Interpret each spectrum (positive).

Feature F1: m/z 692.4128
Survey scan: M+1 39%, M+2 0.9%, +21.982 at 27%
strong (>30%): 184.0733
medium (5-30%): 692.4115 [precursor] 642.3725 124.9999 104.1069 [C5H14NO+] 86.0964 [C5H12N+]
weak (<5%): 339.2880 303.7627 303.7430 71.0731 60.0810 [C3H10N+]
Call: Ion C34H63NO11P+, likely [M+H]+ of C34H62NO11P; structure open. Class: Glycerophospholipids. Estimated probability 0.87. Retention 567 s. CE 40.

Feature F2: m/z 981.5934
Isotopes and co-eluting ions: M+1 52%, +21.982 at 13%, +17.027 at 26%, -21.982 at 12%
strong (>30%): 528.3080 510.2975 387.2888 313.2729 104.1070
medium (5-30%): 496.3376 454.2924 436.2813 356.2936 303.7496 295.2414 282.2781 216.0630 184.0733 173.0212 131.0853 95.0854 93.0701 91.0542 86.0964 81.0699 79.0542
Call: By mass alone: 131.0853 C10H11+, 104.1070 C5H14NO+, 95.0854 C7H11+, 93.0701 C7H9+, 91.0542 C7H7+, 86.0964 C5H12N+, 81.0699 C6H9+, 79.0542 C6H7+. Often a marker: 104.1070 (choline); isomers are possible. Formula: undetermined. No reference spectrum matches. Retention 572 s. CE 40.

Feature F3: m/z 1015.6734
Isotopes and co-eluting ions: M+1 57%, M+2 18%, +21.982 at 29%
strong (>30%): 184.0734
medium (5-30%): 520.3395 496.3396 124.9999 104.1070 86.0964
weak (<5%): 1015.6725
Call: By mass alone: 104.1070 C5H14NO+, 86.0964 C5H12N+. Often a marker: 104.1070 (choline); isomers are possible. Formula: undetermined. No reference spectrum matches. Retention 566 s. CE 40.

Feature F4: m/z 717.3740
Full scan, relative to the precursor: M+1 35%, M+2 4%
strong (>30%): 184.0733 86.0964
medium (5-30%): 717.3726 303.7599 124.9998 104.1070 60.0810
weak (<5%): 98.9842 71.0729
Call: By mass alone: 104.1070 C5H14NO+, 86.0964 C5H12N+, 60.0810 C3H10N+. Formula: undetermined. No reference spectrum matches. Retention 565 s. CE 40.

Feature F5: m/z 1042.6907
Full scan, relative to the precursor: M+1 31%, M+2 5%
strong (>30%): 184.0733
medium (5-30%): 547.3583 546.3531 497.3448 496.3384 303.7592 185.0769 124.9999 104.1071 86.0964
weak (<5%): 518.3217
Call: By mass alone: 104.1071 C5H14NO+, 86.0964 C5H12N+. Formula: undetermined. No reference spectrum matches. Retention 568 s. CE 40.

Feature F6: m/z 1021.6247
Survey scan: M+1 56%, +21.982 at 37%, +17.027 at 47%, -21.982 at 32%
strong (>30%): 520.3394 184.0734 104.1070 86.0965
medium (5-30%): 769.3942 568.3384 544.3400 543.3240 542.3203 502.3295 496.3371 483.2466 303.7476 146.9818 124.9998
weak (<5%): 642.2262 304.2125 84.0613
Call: By mass alone: 104.1070 C5H14NO+, 86.0965 C5H12N+. Often a marker: 104.1070 (choline); isomers are possible. Formula: undetermined. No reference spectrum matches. Retention 566 s. CE 40.

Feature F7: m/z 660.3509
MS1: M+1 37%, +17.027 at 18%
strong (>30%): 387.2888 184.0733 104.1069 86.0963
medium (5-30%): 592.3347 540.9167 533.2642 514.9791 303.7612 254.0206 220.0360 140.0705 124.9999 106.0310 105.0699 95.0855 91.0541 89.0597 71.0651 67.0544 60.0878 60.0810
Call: By mass alone: 105.0699 C8H9+, 104.1069 C5H14NO+, 95.0855 C7H11+, 91.0541 C7H7+, 89.0597 C4H9O2+, 86.0963 C5H12N+, 67.0544 C5H7+, 60.0810 C3H10N+. Often a marker: 104.1069 (choline); isomers are possible. Candidate ion formulas, none certain: C32H55NO11P+ 0.13. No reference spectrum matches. Retention 567 s. CE 40.

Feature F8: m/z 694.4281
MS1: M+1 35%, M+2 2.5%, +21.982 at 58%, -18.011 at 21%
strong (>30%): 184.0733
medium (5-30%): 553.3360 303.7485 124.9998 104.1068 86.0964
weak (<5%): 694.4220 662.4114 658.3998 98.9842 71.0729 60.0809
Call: By mass alone: 104.1068 C5H14NO+, 86.0964 C5H12N+. Formula: undetermined. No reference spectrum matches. Retention 571 s. CE 40.

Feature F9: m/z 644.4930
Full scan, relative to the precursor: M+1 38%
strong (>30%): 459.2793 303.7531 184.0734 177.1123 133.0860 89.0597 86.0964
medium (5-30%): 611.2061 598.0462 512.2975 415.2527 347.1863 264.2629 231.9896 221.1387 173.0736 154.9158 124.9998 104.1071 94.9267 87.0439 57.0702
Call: By mass alone: 133.0860 C6H13O3+, 104.1071 C5H14NO+, 89.0597 C4H9O2+, 87.0439 C4H7O2+, 86.0964 C5H12N+, 57.0702 C4H9+. Often a marker: 133.0860 (polyethylene glycol unit), 104.1071 (choline), 89.0597 (polyethylene glycol unit); isomers are possible. Formula: undetermined. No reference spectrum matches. Retention 566 s. CE 40.

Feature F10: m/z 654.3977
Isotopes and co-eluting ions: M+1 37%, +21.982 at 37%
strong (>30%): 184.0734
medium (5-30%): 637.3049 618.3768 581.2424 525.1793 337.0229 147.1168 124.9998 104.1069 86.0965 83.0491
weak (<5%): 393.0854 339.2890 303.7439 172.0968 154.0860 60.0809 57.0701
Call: By mass alone: 147.1168 C11H15+, 104.1069 C5H14NO+, 86.0965 C5H12N+, 83.0491 C5H7O+. Candidate ion formulas, none certain: C38H56NO8+ 0.20. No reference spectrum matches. Retention 567 s. CE 40.

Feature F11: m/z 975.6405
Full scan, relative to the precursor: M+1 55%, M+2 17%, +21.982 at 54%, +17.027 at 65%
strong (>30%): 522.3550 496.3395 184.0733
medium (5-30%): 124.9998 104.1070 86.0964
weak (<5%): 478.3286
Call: By mass alone: 104.1070 C5H14NO+, 86.0964 C5H12N+. Often a marker: 104.1070 (choline); isomers are possible. Formula: undetermined. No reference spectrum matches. Retention 572 s. CE 40.

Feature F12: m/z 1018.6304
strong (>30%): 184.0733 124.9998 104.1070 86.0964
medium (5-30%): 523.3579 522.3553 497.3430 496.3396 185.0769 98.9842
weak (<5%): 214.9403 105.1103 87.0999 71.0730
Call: By mass alone: 104.1070 C5H14NO+, 86.0964 C5H12N+. Often a marker: 104.1070 (choline); isomers are possible. Formula: undetermined. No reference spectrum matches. The spectrum may be mixed. Retention 574 s. CE 40.

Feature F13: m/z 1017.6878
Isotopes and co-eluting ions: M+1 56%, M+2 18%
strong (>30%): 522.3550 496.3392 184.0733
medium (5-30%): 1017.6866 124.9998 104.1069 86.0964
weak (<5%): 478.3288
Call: By mass alone: 104.1069 C5H14NO+, 86.0964 C5H12N+. Often a marker: 104.1069 (choline); isomers are possible. Formula: undetermined. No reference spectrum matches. Retention 573 s. CE 40.

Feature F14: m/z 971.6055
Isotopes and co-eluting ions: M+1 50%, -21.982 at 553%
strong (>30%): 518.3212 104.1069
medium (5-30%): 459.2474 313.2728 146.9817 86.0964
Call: By mass alone: 104.1069 C5H14NO+, 86.0964 C5H12N+. Often a marker: 104.1069 (choline); isomers are possible. Formula: undetermined. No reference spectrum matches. Retention 574 s. CE 40.

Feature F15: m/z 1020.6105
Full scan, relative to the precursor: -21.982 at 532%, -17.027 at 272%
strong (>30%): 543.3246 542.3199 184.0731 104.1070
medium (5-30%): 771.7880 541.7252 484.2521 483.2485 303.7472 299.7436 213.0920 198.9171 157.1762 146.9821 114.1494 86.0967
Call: By mass alone: 104.1070 C5H14NO+, 86.0967 C5H12N+. Often a marker: 104.1070 (choline); isomers are possible. Formula: undetermined. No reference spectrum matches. Retention 565 s. CE 40.

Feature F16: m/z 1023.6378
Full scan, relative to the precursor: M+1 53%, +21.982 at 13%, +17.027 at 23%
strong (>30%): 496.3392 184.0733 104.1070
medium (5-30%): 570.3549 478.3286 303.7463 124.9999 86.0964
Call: By mass alone: 104.1070 C5H14NO+, 86.0964 C5H12N+. Often a marker: 104.1070 (choline); isomers are possible. Formula: undetermined. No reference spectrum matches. Retention 574 s. CE 40.

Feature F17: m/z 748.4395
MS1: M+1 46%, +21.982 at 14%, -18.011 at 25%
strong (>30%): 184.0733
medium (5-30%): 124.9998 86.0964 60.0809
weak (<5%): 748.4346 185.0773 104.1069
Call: By mass alone: 86.0964 C5H12N+, 60.0809 C3H10N+. Formula: undetermined. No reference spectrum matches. Retention 570 s. CE 40.

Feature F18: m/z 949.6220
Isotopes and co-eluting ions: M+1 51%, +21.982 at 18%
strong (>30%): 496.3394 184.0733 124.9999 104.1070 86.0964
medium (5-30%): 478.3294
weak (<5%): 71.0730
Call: By mass alone: 104.1070 C5H14NO+, 86.0964 C5H12N+. Often a marker: 104.1070 (choline); isomers are possible. Formula: undetermined. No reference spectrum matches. Retention 574 s. CE 40.

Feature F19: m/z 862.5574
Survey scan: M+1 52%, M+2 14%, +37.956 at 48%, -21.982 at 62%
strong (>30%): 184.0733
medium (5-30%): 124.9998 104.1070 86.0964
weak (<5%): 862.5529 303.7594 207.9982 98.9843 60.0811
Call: By mass alone: 104.1070 C5H14NO+, 86.0964 C5H12N+. Formula: undetermined. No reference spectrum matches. Retention 569 s. CE 40.

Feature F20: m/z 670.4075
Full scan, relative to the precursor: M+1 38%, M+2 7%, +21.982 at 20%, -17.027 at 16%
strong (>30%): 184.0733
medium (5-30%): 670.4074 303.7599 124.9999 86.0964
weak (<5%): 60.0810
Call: By mass alone: 86.0964 C5H12N+. Candidate ion formulas, none certain: C35H61NO9P+ 0.35. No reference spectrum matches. Retention 573 s. CE 40.

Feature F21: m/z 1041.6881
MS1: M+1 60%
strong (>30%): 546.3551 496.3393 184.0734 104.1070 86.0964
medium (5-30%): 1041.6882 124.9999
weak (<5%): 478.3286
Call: By mass alone: 104.1070 C5H14NO+, 86.0964 C5H12N+. Often a marker: 104.1070 (choline); isomers are possible. Formula: undetermined. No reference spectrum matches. Retention 572 s. CE 40.

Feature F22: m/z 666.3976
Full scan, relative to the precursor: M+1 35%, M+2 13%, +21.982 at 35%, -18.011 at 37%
strong (>30%): 184.0733 86.0964 [C5H12N+]
medium (5-30%): 666.3944 [precursor] 124.9998 60.0810 [C3H10N+]
weak (<5%): 303.7433 104.1070 [C5H14NO+] 98.9842
Call: Probably PC 24:2;O3, C32H60NO11P, as [M+H]+. Estimated probability 0.80. Retention 570 s. CE 40.

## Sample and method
Organism or sample type: Homo sapiens
Instrument: Thermo Q Exactive HF-X Orbitrap
Treatment: beta-glucan
Material: monocytes (cultured cells)
Method: reversed phase C18, positive mode
Sample: chromatography: Reversed phase; ACQUITY UPLC BEH C18 (100 x 2.1mm,1.7um); sample source: Cultured cells
Project: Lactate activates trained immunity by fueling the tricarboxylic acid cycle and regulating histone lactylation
